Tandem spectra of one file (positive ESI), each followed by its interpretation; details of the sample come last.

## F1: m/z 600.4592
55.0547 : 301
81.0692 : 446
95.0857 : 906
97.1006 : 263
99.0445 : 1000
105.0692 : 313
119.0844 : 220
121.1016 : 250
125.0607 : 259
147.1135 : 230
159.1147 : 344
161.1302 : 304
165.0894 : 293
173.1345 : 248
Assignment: Ion formula probably C37H62NO5+. (p = 0.57). Eluted at 15.1 min.
Assigned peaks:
- 55.0547 C4H7+
- 81.0692 C6H9+
- 95.0857 C7H11+
- 97.1006 C7H13+
- 99.0445 C5H7O2+
- 105.0692 C8H9+
- 121.1016 C9H13+
- 125.0607 C7H9O2+

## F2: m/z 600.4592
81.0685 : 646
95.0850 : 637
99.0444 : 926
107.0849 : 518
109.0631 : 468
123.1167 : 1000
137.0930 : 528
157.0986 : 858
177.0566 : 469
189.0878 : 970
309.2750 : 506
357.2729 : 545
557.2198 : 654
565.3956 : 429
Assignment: Fragments with one fitting formula: 123.1167 C9H15+, 107.0849 C8H11+, 99.0444 C5H7O2+, 95.0850 C7H11+. No formula scored well. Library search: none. Eluted at 15.2 min.

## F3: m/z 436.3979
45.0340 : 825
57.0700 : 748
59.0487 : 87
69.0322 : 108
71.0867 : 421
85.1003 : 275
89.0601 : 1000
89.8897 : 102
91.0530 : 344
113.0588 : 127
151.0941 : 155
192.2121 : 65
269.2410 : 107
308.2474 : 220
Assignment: Fragments with one fitting formula: 89.0601 C4H9O2+, 59.0487 C3H7O+, 57.0700 C4H9+, 45.0340 C2H5O+. Often a marker: 89.0601 (polyethylene glycol unit); isomers are possible. No formula scored well. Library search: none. Eluted at 15.2 min.

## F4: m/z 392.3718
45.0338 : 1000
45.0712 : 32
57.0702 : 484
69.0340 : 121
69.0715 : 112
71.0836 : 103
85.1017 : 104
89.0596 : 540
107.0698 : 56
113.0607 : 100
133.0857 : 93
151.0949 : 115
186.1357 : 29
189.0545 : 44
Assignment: Ion C22H50NO4+, likely [M+NH4]+ of C22H46O4; structure open. (p = 0.87). Eluted at 15.2 min.
Assigned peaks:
- 45.0338 C2H5O+
- 57.0702 C4H9+
- 69.0340 C4H5O+
- 85.1017 C6H13+
- 107.0698 C4H11O3+
- 113.0607 C6H9O2+
Structure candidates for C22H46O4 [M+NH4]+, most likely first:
- 2-[2-(2-hexadecoxyethoxy)ethoxy]ethanol, CCCCCCCCCCCCCCCCOCCOCCOCCO (0.49)
- 1-[2-[2-(2-hexoxyethoxy)ethoxy]ethoxy]decane, CCCCCCCCCCOCCOCCOCCOCCCCCC (0.03)
- 1-[2-[2-(2-butoxyethoxy)ethoxy]ethoxy]dodecane, CCCCCCCCCCCCOCCOCCOCCOCCCC (0.03)
- something else (0.45)

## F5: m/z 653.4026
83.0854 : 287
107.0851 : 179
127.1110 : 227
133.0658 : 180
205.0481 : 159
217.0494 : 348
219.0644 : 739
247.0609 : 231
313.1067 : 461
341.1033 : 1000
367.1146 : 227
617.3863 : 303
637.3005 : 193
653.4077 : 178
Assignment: Precursor loses 2 H2O to 617.3863. Fragments with one fitting formula: 107.0851 C8H11+, 83.0854 C6H11+. No formula scored well. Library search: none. Eluted at 15.2 min.

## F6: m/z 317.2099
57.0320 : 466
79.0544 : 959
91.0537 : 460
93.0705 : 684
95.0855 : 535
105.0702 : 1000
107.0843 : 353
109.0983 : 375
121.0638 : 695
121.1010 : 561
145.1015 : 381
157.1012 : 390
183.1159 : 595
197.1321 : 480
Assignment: Ion C20H29O3+, likely [M+H]+ of C20H28O3; structure open. (p = 0.77). Eluted at 15.2 min.
Assigned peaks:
- 79.0544 C6H7+
- 91.0537 C7H7+
- 93.0705 C7H9+
- 95.0855 C7H11+
- 105.0702 C8H9+
- 121.1010 C9H13+
- 145.1015 C11H13+
- 157.1012 C12H13+
- 183.1159 C14H15+
- 197.1321 C15H17+
Structure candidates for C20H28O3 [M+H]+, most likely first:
- C=CC1(C)CC2CCC3C(C)(C(=O)O)CCCC3(C)C2=CC1=O (0.13)
- something else (0.87)

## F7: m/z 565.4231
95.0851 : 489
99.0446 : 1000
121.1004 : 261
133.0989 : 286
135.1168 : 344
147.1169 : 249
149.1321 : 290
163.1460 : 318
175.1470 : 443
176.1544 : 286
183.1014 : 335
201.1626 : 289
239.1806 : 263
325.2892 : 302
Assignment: Ion formula probably C37H57O4+. (p = 0.78). Eluted at 15.2 min.
Assigned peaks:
- 95.0851 C7H11+
- 99.0446 C5H7O2+
- 121.1004 C9H13+
- 135.1168 C10H15+
- 147.1169 C11H15+
- 149.1321 C11H17+
- 183.1014 C10H15O3+
- 239.1806 C18H23+
- 325.2892 C24H37+

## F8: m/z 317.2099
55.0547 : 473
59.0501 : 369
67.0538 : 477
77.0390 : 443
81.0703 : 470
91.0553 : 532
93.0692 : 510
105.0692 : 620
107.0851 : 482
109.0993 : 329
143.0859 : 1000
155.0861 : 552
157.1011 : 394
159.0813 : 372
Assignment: Ion C20H29O3+, likely [M+H]+ of C20H28O3; structure open. (p = 0.85). Eluted at 15.2 min.
Assigned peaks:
- 55.0547 C4H7+
- 59.0501 C3H7O+
- 67.0538 C5H7+
- 77.0390 C6H5+
- 81.0703 C6H9+
- 93.0692 C7H9+
- 105.0692 C8H9+
- 107.0851 C8H11+
- 143.0859 C11H11+
- 155.0861 C12H11+
- 157.1011 C12H13+
- 159.0813 C11H11O+
Structure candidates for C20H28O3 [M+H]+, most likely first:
- CC(C)(O)c1ccc2c(c1)CCC1C(C)(C(=O)O)CCCC21C (0.16)
- C=C1CCC=C(C)CCC2C(=CC=CC(C)(C)O)C(=O)OCC12 (0.06)
- CC(C)(O)c1ccc2c(c1)C(O)CC1C(C)(C=O)CCCC21C (0.05)
- CC(C)(O)c1ccc2c(c1)C(O)CC1C(C)(C)C(=O)CCC21C (0.04)
- something else (0.69)

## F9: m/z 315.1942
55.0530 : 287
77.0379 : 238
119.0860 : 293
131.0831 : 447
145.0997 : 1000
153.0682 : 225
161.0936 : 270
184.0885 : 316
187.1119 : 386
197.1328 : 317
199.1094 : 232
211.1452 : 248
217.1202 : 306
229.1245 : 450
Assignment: Ion formula probably C20H27O3+. Eluted at 15.2 min.

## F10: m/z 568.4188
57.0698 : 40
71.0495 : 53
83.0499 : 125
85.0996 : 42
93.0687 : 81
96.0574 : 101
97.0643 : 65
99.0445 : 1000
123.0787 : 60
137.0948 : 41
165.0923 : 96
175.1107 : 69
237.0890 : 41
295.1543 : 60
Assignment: Fragments with one fitting formula: 99.0445 C5H7O2+, 83.0499 C5H7O+, 71.0495 C4H7O+. No formula scored well. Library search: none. Eluted at 15.2 min.

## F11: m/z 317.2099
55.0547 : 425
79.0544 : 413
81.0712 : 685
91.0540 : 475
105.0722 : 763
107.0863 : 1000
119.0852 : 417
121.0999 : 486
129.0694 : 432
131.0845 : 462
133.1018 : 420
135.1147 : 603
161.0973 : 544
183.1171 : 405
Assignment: The ion is C20H29O3+. Eluted at 15.3 min.

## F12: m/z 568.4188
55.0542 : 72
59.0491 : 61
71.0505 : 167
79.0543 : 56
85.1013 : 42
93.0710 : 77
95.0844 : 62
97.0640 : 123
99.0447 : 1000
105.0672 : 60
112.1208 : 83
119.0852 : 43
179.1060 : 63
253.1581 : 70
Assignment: Ion formula probably C30H59NNaO7+. Another ion of the same compound would help confirm this. (p = 0.59). Eluted at 15.3 min.
Assigned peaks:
- 55.0542 C4H7+
- 59.0491 C3H7O+
- 79.0543 C6H7+
- 85.1013 C6H13+
- 97.0640 C6H9O+
- 99.0447 C5H7O2+
- 119.0852 C9H11+
- 179.1060 C11H15O2+
- 253.1581 C18H21O+

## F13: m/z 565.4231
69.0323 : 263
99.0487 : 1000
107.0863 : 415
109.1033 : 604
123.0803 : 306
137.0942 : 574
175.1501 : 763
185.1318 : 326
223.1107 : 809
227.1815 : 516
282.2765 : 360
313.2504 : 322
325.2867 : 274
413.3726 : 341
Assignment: Ion formula probably C37H57O4+. This scan alone may not settle the call. Eluted at 15.3 min.

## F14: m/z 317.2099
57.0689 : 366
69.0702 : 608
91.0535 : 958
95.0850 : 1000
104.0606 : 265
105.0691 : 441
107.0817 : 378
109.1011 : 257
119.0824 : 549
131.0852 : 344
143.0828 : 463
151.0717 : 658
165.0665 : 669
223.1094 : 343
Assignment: Ion C20H29O3+, likely [M+H]+ of C20H28O3; structure open. Eluted at 15.3 min.

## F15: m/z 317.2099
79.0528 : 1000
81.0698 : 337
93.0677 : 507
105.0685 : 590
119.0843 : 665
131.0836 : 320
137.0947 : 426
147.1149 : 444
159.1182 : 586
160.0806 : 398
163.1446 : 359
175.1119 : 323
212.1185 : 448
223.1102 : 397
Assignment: The ion is C20H29O3+. Eluted at 15.3 min.

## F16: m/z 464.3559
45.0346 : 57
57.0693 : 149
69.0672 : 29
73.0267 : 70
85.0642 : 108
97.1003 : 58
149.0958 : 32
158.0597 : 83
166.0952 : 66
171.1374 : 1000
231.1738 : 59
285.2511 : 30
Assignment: Likely Tetraethylene glycol di(2-ethylhexanoate), CCCCC(CC)C(=O)OCCOCCOCCOCCOC(=O)C(CC)CCCC (C24H46O7, [M+NH4]+). (p = 0.87). Eluted at 15.3 min.
Assigned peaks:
- 57.0693 C4H9+ from *CCCC
- 85.0642 C5H9O+
- 97.1003 C7H13+
- 158.0597 C10H8NO+
- 171.1374 C10H19O2+ from *CCOC(=O)C(CC)CCCC
- 231.1738 C16H23O+
Structure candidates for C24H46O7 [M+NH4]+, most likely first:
- Tetraethylene glycol di(2-ethylhexanoate), CCCCC(CC)C(=O)OCCOCCOCCOCCOC(=O)C(CC)CCCC (0.87)
- something else (0.13)

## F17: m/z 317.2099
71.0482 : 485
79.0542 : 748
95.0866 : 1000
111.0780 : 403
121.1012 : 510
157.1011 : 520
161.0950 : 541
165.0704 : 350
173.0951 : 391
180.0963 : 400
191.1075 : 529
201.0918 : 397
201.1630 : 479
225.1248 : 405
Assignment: The ion is C20H29O3+. Eluted at 15.3 min.

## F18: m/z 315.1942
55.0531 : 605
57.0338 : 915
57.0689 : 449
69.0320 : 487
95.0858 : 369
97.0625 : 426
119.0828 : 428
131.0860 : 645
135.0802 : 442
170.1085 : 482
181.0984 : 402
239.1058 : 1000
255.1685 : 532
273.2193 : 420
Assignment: The ion is C20H27O3+. Eluted at 15.4 min.

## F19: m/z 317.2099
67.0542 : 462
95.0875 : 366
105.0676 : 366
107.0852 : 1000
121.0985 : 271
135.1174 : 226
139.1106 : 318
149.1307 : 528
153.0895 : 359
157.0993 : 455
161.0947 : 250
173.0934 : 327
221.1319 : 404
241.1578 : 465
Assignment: Ion C20H29O3+, likely [M+H]+ of C20H28O3; structure open. Eluted at 15.4 min.

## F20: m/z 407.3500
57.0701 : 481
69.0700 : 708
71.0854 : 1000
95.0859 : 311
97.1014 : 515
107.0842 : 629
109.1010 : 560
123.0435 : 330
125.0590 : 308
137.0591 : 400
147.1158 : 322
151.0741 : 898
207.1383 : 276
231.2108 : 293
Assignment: Ion formula probably C26H47O3+. (p = 0.80). Eluted at 15.4 min.
Assigned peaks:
- 57.0701 C4H9+
- 69.0700 C5H9+
- 71.0854 C5H11+
- 95.0859 C7H11+
- 97.1014 C7H13+
- 109.1010 C8H13+
- 123.0435 C7H7O2+
- 125.0590 C7H9O2+
- 137.0591 C8H9O2+
- 207.1383 C13H19O2+
- 231.2108 C17H27+

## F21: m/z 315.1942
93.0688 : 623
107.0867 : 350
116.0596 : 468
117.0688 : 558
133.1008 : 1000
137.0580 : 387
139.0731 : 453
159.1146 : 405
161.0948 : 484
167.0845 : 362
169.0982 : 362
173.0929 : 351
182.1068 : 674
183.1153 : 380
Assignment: The ion is C20H27O3+. Eluted at 15.4 min.

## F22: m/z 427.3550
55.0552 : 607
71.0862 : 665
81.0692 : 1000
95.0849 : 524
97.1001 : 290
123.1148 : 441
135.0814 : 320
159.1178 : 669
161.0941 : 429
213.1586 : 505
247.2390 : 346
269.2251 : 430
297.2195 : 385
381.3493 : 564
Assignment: The ion is C29H47O2+. Eluted at 15.4 min.

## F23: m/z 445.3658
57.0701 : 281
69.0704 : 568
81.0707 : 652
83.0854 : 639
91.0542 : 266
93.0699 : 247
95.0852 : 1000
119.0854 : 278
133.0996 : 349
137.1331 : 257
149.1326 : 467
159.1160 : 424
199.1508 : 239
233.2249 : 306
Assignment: Ion formula probably C29H49O3+. (p = 0.81). Eluted at 15.4 min.
Assigned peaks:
- 57.0701 C4H9+
- 69.0704 C5H9+
- 81.0707 C6H9+
- 83.0854 C6H11+
- 91.0542 C7H7+
- 93.0699 C7H9+
- 95.0852 C7H11+
- 119.0854 C9H11+
- 137.1331 C10H17+
- 149.1326 C11H17+
- 159.1160 C12H15+
Structure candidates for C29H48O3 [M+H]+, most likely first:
- CC(=O)OC12CC3CCC4C(CCC5(C)C(C(C)CCCC(C)C)CCC45)C3(C)CC1O2 (0.16)
- CC(=O)OC1CCC2(C)C3CCC4(C)C(C(C)CCCC(C)C)CCC4C3CC3OC32C1 (0.07)
- 19-Hydroxycholest-5-en-3-yl acetate, CC(=O)OC1CCC2(CO)C(=CCC3C2CCC2(C)C(C(C)CCCC(C)C)CCC32)C1 (0.06)
- CC(=O)OC1C2=CCC3C(CCC4(C)C(C(C)CCCC(C)C)CCC34)C2(C)CCC1O (0.04)
- CC(=O)OC1CCC2(C)C(C1)C(=O)CC1C2CCC2(C)C(C(C)CCCC(C)C)CCC12 (0.04)
- something else (0.63)

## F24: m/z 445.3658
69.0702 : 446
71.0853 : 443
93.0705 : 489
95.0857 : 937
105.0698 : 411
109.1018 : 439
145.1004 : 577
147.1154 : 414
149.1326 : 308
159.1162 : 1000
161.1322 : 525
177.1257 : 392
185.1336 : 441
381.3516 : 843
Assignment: Ion C29H49O3+, likely [M+H]+ of C29H48O3; structure open. (p = 0.83). Eluted at 15.4 min.
Assigned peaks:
- 69.0702 C5H9+
- 71.0853 C5H11+
- 93.0705 C7H9+
- 95.0857 C7H11+
- 105.0698 C8H9+
- 109.1018 C8H13+
- 145.1004 C11H13+
- 149.1326 C11H17+
- 159.1162 C12H15+
- 161.1322 C12H17+
- 381.3516 C28H45+ loss of CH2O2 + H2O

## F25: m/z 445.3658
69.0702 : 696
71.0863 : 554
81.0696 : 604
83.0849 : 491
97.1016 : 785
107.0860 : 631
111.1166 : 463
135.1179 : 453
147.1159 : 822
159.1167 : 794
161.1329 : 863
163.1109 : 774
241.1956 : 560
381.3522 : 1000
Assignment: Ion C29H49O3+, likely [M+H]+ of C29H48O3; structure open. (p = 0.72). Eluted at 15.4 min.
Assigned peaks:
- 69.0702 C5H9+
- 71.0863 C5H11+
- 81.0696 C6H9+
- 83.0849 C6H11+
- 97.1016 C7H13+
- 107.0860 C8H11+
- 111.1166 C8H15+
- 135.1179 C10H15+
- 147.1159 C11H15+
- 159.1167 C12H15+
- 161.1329 C12H17+
- 163.1109 C11H15O+
- 241.1956 C18H25+
- 381.3522 C28H45+ loss of CH2O2 + H2O

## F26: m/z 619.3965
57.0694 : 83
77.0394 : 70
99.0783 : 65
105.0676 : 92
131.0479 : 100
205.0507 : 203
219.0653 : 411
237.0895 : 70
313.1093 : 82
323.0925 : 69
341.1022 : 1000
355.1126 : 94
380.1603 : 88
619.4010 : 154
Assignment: Ion formula probably C39H55O6+. (p = 0.81). Eluted at 15.5 min.
Assigned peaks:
- 57.0694 C4H9+
- 77.0394 C6H5+
- 219.0653 C12H11O4+
- 323.0925 C19H15O5+
- 341.1022 C19H17O6+
- 619.4010 C39H55O6+ (precursor)

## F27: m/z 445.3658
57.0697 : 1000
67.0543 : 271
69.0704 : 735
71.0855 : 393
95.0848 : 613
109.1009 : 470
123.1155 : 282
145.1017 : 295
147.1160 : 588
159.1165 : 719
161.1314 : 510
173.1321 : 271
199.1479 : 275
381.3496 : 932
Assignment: Ion C29H49O3+, likely [M+H]+ of C29H48O3; structure open. (p = 0.77). Eluted at 15.5 min.
Assigned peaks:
- 57.0697 C4H9+
- 67.0543 C5H7+
- 69.0704 C5H9+
- 71.0855 C5H11+
- 95.0848 C7H11+
- 109.1009 C8H13+
- 145.1017 C11H13+
- 147.1160 C11H15+
- 159.1165 C12H15+
- 173.1321 C13H17+
- 199.1479 C15H19+

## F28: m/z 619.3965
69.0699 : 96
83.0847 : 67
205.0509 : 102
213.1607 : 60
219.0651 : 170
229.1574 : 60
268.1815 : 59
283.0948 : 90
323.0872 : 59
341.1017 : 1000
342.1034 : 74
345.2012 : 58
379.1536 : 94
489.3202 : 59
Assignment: Ion formula probably C39H55O6+. (p = 0.57). Eluted at 15.5 min.
Assigned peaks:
- 69.0699 C5H9+
- 83.0847 C6H11+
- 219.0651 C12H11O4+
- 341.1017 C19H17O6+
- 379.1536 C23H23O5+
- 489.3202 C29H45O6+

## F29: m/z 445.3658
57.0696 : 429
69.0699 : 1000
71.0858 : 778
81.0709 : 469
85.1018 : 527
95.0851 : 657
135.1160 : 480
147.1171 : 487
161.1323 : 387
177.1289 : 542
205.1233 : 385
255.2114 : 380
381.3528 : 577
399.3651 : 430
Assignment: Ion C29H49O3+, likely [M+H]+ of C29H48O3; structure open. (p = 0.77). Eluted at 15.5 min.
Assigned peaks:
- 57.0696 C4H9+
- 69.0699 C5H9+
- 71.0858 C5H11+
- 81.0709 C6H9+
- 85.1018 C6H13+
- 95.0851 C7H11+
- 135.1160 C10H15+
- 147.1171 C11H15+
- 161.1323 C12H17+
- 205.1233 C13H17O2+
- 255.2114 C19H27+
- 381.3528 C28H45+ loss of CH2O2 + H2O

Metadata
Source: Sandwithia guyanensis
Instrument: 6520 Quadrupole Time-of-Flight LC/MS
Preparation in this study: Bark extract fractionated chromatographically; fractions analysed by LC-MS/MS in positive mode on an Agilent 6520 QTOF.
Study design: Untargeted LC-MS/MS profiling of a Sandwithia guyanensis bark extract and its chromatographic fractions. The runs are fractions of one extract, so no group comparison is designed.
This injection: material: bark; fraction: F9
Data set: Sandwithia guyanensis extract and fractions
